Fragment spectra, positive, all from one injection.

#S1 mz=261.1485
57.070; 3065 C4H9+ | 149.023; 9999 C8H5O3+ | 243.015; 2364
ID: The ion is C16H21O3+. Class: Benzene and substituted derivatives. Confidence 1.00. It comes off at 360 s. CE 21.
Ranked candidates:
- Dibutyl phthalate, CCCCOC(=O)c1ccccc1C(=O)OCCCC as [M+H-H2O]+ (30%)
- 4,5-ditert-butyl-1-benzofuran-2,3-dione, CC(C)(C)c1ccc2c(c1C(C)(C)C)C(=O)C(=O)O2 as [M+H]+ (4%)
- 4,7-ditert-butyl-1-benzofuran-2,3-dione, CC(C)(C)c1ccc(C(C)(C)C)c2c1OC(=O)C2=O as [M+H]+ (3%)
- something else (63%)

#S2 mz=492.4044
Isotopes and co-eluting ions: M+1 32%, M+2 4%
85.101; 563 C6H13+ | 102.128; 9999 C6H16N+ | 492.404; 1045 C30H54NO4+ precursor
ID: Tentatively CCCCCCNC(=O)CCC(C)C1CCC2C3C(O)CC4CC(O)CCC4(C)C3CC(O)C12C (C30H53NO4, [M+H]+). Confidence 0.51. It comes off at 363 s. CE 21.
Ranked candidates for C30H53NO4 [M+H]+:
- CCCCCCNC(=O)CCC(C)C1CCC2C3C(O)CC4CC(O)CCC4(C)C3CC(O)C12C (51%)
- CCCCCCNC(=O)CCC(C)C1CCC2C3C(O)C(O)C4CC(O)CCC4(C)C3CCC12C (in silico) (4%)
- something else (45%)

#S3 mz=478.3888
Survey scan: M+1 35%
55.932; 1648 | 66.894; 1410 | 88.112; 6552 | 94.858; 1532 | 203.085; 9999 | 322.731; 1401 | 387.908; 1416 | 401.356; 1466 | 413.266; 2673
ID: Best ion formula, uncertain: C29H52NO4+. It comes off at 358 s. CE 21.

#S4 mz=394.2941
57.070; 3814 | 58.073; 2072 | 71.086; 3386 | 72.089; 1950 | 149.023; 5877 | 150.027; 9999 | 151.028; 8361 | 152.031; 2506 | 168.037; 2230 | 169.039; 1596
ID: Not annotated. It comes off at 361 s. CE 21.

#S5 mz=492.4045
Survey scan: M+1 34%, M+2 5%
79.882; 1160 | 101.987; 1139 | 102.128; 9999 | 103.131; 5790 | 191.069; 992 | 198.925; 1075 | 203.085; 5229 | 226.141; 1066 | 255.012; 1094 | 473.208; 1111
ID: Best ion formula, uncertain: C30H54NO4+. It comes off at 354 s. CE 21.

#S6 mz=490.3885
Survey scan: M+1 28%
100.112; 9999 C6H14N+ | 110.031; 461 | 116.846; 481 | 203.106; 440 | 217.188; 434 | 333.082; 439 | 377.187; 1333 | 378.190; 2878 | 434.253; 2317 | 490.386; 692 C30H52NO4+ precursor
ID: Best ion formula, uncertain: C30H52NO4+. This scan alone may not settle the call. Confidence 0.81. It comes off at 355 s. CE 21.

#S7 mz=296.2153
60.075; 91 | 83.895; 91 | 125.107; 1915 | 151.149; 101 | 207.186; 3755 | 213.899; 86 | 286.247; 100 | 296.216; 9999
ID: Candidate ion formulas, none certain: C16H30N3S+, score 0.82. Under C16H30N3S+: peaks explained: 207.186 C13H23N2+, 125.107 C7H13N2+. It comes off at 361 s. CE 21.

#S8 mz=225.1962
100.112; 550 C6H14N+ | 102.128; 98 C6H16N+ | 108.000; 66 | 177.230; 72 | 203.086; 425 | 225.196; 9999 C13H25N2O+ precursor
ID: Best ion formula, uncertain: C13H25N2O+. Confidence 0.72. It comes off at 358 s. CE 21.
Ranked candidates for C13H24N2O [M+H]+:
- Dicyclohexylurea, O=C(NC1CCCCC1)NC1CCCCC1 (21%)
- something else (79%)

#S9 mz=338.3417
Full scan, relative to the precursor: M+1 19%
83.085; 82 C6H11+ | 95.085; 54 C7H11+ | 97.101; 91 C7H13+ | 109.101; 55 C8H13+ | 111.117; 55 C8H15+ | 128.107; 59 C7H14NO+ | 256.263; 636 C16H34NO+ loss of C6H10 | 303.304; 182 C22H39+ loss of H2O + NH3 | 321.315; 260 C22H41O+ loss of NH3 | 338.342; 9999 C22H44NO+ precursor
ID: C22H44NO+; most likely C22H43NO as [M+H]+. No structure assigned. Confidence 0.73. It comes off at 356 s. CE 21.
Ranked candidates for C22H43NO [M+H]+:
- N-cyclohexylhexadecanamide, CCCCCCCCCCCCCCCC(=O)NC1CCCCC1 (11%)
- something else (89%)

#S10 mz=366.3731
66.921; 60 | 75.955; 78 | 86.041; 64 | 95.970; 64 | 100.087; 65 | 224.861; 65 | 284.295; 821 C18H38NO+ loss of C6H10 | 366.373; 9999 C24H48NO+ precursor
ID: Best ion formula, uncertain: C24H48NO+. Confidence 0.74. It comes off at 360 s. CE 21.
Ranked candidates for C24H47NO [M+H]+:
- N-cyclohexyloctadecanamide, CCCCCCCCCCCCCCCCCC(=O)NC1CCCCC1 (13%)
- something else (87%)

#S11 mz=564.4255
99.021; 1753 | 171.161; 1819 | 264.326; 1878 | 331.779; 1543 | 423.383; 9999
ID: Candidate ion formulas, none certain: C33H58NO6+, score 0.36. It comes off at 354 s. CE 21.

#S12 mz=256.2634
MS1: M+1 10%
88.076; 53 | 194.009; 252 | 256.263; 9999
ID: The ion is C16H34NO+. Possibly formed in the source. It comes off at 359 s. CE 21.

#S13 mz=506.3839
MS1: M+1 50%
102.128; 3098 C6H16N+ | 193.023; 2003 | 203.085; 9999 C16H11+ | 237.078; 2362 | 491.433; 2270
ID: Best ion formula, uncertain: C30H52NO5+. Confidence 0.54. It comes off at 354 s. CE 21.
Ranked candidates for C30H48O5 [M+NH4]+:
- Asiatic Acid, CC1CCC2(C(=O)O)CCC3(C)C(=CCC4C5(C)CC(O)C(O)C(C)(CO)C5CCC43C)C2C1C (30%)
- something else (70%)

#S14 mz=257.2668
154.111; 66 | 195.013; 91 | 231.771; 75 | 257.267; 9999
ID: Best ion formula, uncertain: C16H34NO+. The selected precursor is its M+1 isotope peak. It comes off at 361 s. CE 21.

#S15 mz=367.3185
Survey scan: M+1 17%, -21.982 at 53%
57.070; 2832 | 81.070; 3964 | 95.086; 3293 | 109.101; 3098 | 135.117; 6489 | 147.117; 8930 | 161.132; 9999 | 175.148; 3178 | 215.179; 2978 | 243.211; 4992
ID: The ion is C21H44NaO3+. This ion alone may not settle the call. It comes off at 357 s. CE 21.

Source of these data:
Sample origin: Homo sapiens; human cytomegalovirus
Instrument: Thermo Orbitrap Exploris 240
Sample metadata: method: positive mode, reversed phase C18; treatment: HCMV infection with vehicle (water); material: cultured primary fibroblast cells; time: 72 hours post infection; strain: primary human foreskin fibroblasts (HFF); dna synthesis inhibtor: H20 Time
Project: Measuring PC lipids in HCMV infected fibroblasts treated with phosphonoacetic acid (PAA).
